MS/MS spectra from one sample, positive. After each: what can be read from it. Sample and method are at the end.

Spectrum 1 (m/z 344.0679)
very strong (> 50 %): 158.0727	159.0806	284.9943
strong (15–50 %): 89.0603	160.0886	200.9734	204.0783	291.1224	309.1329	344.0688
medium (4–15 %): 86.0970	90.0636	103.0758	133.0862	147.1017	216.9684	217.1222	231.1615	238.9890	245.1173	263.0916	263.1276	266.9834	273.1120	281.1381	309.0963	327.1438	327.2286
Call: Likely calcium adduct ion: CaC9H22NO8S+. Confidence 0.66. Elutes at 4.6 min.

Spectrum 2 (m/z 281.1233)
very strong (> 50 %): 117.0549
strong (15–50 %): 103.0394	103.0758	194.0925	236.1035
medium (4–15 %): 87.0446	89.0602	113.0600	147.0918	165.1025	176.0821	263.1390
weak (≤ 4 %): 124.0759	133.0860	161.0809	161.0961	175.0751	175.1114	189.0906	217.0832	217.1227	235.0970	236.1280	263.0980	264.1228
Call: Ion C11H21O8+, likely [M+H]+ of C11H20O8; structure open. Confidence 0.87. Elutes at 3.5 min.
Peak assignments: 87.0446: C4H7O2+; 89.0602: C4H9O2+; 103.0394: C4H7O3+; 103.0758: C5H11O2+; 113.0600: C6H9O2+; 117.0549: C5H9O3+
Candidates for C11H20O8 [M+H]+, with the chance of each: COC(=O)COCCOCCOCCOCC(=O)O, p=27%; other, p=73%

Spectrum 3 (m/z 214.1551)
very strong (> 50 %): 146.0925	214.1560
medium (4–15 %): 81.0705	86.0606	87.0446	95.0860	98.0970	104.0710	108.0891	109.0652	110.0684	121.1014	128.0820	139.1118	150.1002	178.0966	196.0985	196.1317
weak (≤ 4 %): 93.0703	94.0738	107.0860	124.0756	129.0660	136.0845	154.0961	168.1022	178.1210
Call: Best ion formula, uncertain: C10H20N3O2+. This spectrum alone may not be enough to confirm it. Confidence 0.84. Elutes at 3.8 min.
Peak assignments: 81.0705: C6H9+; 86.0606: C4H8NO+; 87.0446: C4H7O2+; 95.0860: C7H11+; 98.0970: C6H12N+; 104.0710: C4H10NO2+; 109.0652: C7H9O+; 128.0820: C5H10N3O+; 139.1118: C9H15O+; 146.0925: C5H12N3O2+; 214.1560: C10H20N3O2+ (precursor)
Candidates for C10H19N3O2 [M+H]+, with the chance of each: CC(C)=CCNC(N)=NCCCC(=O)O, p=15%; N-(3-carboxypropyl)-N-(3-methyl-2-butenyl) guanidine, CC(C)=CCN(CCCC(=O)O)C(=N)N, p=7%; CC(C)=CCOC(=O)CCCN=C(N)N (in silico), p=4%; other, p=74%

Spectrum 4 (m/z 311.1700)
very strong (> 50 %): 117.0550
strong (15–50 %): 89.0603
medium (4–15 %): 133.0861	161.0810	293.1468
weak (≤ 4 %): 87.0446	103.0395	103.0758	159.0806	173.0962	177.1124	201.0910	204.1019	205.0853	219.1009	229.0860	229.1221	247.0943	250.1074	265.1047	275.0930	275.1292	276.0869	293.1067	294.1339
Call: [M+H]+ of C13H26O8; a weak lead is COC(=O)COCCOCCOCCOCCOCCO or something close to it. Confidence 0.51. Elutes at 3.7 min.
Peak assignments: 89.0603: C4H9O2+; 117.0550: C5H9O3+; 133.0861: C6H13O3+; 161.0810: C7H13O4+
Candidates for C13H26O8 [M+H]+, with the chance of each: COC(=O)COCCOCCOCCOCCOCCO, p=21%; other, p=79%

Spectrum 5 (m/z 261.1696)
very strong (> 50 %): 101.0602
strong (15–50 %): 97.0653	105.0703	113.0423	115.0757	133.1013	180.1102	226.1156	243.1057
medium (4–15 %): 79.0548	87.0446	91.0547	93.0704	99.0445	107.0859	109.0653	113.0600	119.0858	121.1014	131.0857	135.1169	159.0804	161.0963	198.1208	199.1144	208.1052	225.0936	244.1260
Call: Formula candidates: C13H25O5+, score 0.52. If right, neutral C13H24O5, [M+H]+. If C13H25O5+: fragment formulas: 161.0963 C11H13O+, 159.0804 C11H11O+, 135.1169 C10H15+, 133.1013 C10H13+, 131.0857 C10H11+, 119.0858 C9H11+, 115.0757 C6H11O2+, 113.0600 C6H9O2+, 109.0653 C7H9O+, 107.0859 C8H11+, 105.0703 C8H9+, 101.0602 C5H9O2+, 99.0445 C5H7O2+, 97.0653 C6H9O+, 93.0704 C7H9+, 91.0547 C7H7+, 87.0446 C4H7O2+, 79.0548 C6H7+. Elutes at 4.1 min.

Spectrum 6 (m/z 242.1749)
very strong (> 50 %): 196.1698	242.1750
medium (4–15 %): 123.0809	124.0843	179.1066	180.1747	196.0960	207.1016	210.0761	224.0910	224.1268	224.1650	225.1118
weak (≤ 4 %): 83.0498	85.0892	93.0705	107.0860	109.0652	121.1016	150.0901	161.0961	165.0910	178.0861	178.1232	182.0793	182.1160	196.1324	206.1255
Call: Ion C13H24NO3+, likely [M+H]+ of C13H23NO3; structure open. Confidence 0.81. Elutes at 3.9 min.
Peak assignments: 83.0498: C5H7O+; 93.0705: C7H9+; 107.0860: C8H11+; 109.0652: C7H9O+; 161.0961: C11H13O+; 165.0910: C10H13O2+; 178.1232: C11H16NO+; 179.1066: C11H15O2+; 180.1747: C12H22N+; 196.1698: C12H22NO+; 224.1650: C13H22NO2+; 242.1750: C13H24NO3+ (precursor)

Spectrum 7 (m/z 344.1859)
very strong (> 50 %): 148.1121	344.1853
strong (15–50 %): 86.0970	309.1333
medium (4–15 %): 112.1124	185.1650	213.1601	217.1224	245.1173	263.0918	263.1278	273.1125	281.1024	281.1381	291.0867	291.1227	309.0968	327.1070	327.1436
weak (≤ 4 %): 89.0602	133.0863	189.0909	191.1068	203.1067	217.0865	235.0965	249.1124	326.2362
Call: Best ion formula, uncertain: C20H26NO4+. Confidence 0.85. Elutes at 4.3 min.
Peak assignments: 86.0970: C5H12N+; 112.1124: C7H14N+; 148.1121: C10H14N+; 189.0909: C12H13O2+; 191.1068: C12H15O2+; 203.1067: C13H15O2+; 217.0865: C13H13O3+; 217.1224: C14H17O2+; 235.0965: C13H15O4+; 245.1173: C15H17O3+; 249.1124: C14H17O4+; 263.1278: C15H19O4+; 273.1125: C16H17O4+; 344.1853: C20H26NO4+ (precursor)

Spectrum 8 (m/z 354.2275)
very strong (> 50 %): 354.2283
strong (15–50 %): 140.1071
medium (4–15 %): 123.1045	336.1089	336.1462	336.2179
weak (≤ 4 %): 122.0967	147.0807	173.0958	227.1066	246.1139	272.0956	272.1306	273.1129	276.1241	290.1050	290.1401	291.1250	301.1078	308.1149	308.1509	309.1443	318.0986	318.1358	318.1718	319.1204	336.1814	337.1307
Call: Ion C19H32NO5+, likely [M+H]+ of C19H31NO5; structure open. Confidence 0.70. Elutes at 3.5 min.
Peak assignments: 122.0967: C8H12N+; 140.1071: C8H14NO+; 336.2179: C19H30NO4+; 354.2283: C19H32NO5+ (precursor)

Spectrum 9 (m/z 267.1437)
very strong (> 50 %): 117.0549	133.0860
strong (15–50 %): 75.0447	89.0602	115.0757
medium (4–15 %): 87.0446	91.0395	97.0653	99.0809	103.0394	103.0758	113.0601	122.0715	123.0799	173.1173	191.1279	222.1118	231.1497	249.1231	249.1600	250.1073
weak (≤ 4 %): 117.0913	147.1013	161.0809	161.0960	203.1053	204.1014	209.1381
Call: Ion C11H23O7+, likely [M+H]+ of C11H22O7; structure open. Confidence 0.85. Elutes at 3.4 min.
Peak assignments: 75.0447: C3H7O2+; 87.0446: C4H7O2+; 89.0602: C4H9O2+; 91.0395: C3H7O3+; 97.0653: C6H9O+; 99.0809: C6H11O+; 103.0394: C4H7O3+; 103.0758: C5H11O2+; 113.0601: C6H9O2+; 115.0757: C6H11O2+; 117.0549: C5H9O3+; 133.0860: C6H13O3+; 173.1173: C9H17O3+; 191.1279: C9H19O4+

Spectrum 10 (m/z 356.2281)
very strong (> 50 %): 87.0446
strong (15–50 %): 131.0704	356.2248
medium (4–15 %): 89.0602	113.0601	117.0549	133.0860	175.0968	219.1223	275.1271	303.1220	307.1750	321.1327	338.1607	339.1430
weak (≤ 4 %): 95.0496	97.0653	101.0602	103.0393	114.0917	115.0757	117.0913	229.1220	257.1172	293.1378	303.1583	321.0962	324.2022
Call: Ion C15H34NO8+, likely [M+NH4]+ of C15H30O8; structure open. Confidence 0.90. Elutes at 4.4 min.
Peak assignments: 87.0446: C4H7O2+; 89.0602: C4H9O2+; 113.0601: C6H9O2+; 117.0549: C5H9O3+; 131.0704: C6H11O3+; 133.0860: C6H13O3+; 175.0968: C8H15O4+; 307.1750: C14H27O7+; 356.2248: C15H34NO8+ (precursor)

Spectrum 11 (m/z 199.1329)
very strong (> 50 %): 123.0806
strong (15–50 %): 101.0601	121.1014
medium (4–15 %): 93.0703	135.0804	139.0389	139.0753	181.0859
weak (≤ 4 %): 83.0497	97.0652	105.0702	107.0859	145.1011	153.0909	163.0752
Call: Ion C11H19O3+, likely [M+H]+ of C11H18O3; structure open. Confidence 0.76. Elutes at 3.4 min.
Peak assignments: 93.0703: C7H9+; 101.0601: C5H9O2+; 135.0804: C9H11O+; 139.0753: C8H11O2+

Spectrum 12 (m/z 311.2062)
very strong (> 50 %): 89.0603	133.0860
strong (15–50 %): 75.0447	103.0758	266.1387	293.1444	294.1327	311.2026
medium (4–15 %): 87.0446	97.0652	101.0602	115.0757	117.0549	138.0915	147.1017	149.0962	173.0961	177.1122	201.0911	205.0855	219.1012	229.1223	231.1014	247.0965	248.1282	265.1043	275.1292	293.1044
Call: Ion C14H31O7+, likely [M+H]+ of C14H30O7; structure open. Confidence 0.72. Elutes at 3.9 min.
Peak assignments: 75.0447: C3H7O2+; 87.0446: C4H7O2+; 89.0603: C4H9O2+; 97.0652: C6H9O+; 101.0602: C5H9O2+; 103.0758: C5H11O2+; 115.0757: C6H11O2+; 117.0549: C5H9O3+; 133.0860: C6H13O3+; 147.1017: C7H15O3+; 149.0962: C10H13O+; 177.1122: C8H17O4+

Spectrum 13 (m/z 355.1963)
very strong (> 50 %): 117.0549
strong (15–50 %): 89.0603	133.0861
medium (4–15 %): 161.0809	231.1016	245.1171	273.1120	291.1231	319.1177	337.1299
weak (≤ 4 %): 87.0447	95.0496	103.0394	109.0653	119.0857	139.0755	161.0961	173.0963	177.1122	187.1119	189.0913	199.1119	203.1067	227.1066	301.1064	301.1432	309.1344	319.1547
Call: [M+H]+ of C15H30O9; a weak lead is COC(=O)COCCOCCOCCOCCOCCOCCO or something close to it. Class: Carboxylic acids and derivatives. Confidence 0.51. Elutes at 4.1 min.
Peak assignments: 89.0603: C4H9O2+; 117.0549: C5H9O3+; 133.0861: C6H13O3+; 161.0809: C7H13O4+
Candidates for C15H30O9 [M+H]+, with the chance of each: COC(=O)COCCOCCOCCOCCOCCOCCO, p=27%; other, p=73%

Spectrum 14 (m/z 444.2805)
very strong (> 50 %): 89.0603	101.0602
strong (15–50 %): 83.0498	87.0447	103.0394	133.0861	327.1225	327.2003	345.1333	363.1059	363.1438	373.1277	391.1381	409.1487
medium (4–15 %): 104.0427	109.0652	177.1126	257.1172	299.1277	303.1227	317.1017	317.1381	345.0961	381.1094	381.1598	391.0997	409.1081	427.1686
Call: Best ion formula, uncertain: C19H42NO10+. Confidence 0.55. Elutes at 4.1 min.
Peak assignments: 83.0498: C5H7O+; 87.0447: C4H7O2+; 89.0603: C4H9O2+; 101.0602: C5H9O2+; 103.0394: C4H7O3+; 109.0652: C7H9O+; 133.0861: C6H13O3+; 177.1126: C8H17O4+

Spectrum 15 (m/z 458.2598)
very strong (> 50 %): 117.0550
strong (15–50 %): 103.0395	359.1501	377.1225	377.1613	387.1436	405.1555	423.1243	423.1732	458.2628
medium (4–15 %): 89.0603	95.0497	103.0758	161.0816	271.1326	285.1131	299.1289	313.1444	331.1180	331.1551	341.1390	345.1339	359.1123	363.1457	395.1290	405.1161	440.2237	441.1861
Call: Best ion formula, uncertain: C19H40NO11+. This spectrum alone may not be enough to confirm it. Some main peaks are unassigned, so the spectrum may be mixed. Elutes at 4.5 min.

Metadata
Study organism: Bacillariophyta
Mass spectrometer: Q Exactive
Study design: The design appears to include several culture groups (coded 1, 2 and C) with blanks and a pooled QC.
Preparation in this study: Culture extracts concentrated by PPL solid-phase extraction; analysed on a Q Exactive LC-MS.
Extract: PPL solid-phase extraction
Study: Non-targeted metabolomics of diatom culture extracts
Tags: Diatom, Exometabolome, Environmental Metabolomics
